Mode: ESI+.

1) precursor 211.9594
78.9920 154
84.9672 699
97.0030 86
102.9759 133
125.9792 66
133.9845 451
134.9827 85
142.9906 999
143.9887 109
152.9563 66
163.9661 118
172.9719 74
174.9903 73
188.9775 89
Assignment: Reads as inorganic or metal-containing ion. Retention 1.8 min.

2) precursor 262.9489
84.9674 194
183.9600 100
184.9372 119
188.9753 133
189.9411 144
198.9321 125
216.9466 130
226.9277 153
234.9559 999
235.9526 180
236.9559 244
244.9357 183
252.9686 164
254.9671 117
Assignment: Best ion formula, uncertain: C9H5Cl2O5+. A better scan would help confirm this. Retention 1.8 min.

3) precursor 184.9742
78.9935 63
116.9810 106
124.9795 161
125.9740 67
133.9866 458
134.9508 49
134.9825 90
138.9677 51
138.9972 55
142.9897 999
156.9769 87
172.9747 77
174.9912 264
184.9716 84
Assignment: Reads as inorganic or metal-containing ion. Retention 1.9 min.

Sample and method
Organism: Mus musculus
Acquired on: impact
Time: 8 weeks post-infection
Extract: organic (dichloromethane:methanol 3:1)
Material: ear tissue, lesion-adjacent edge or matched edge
Treatment: Leishmania major infection
Dataset: Leishmania major ear infection Apr 2017
Accession: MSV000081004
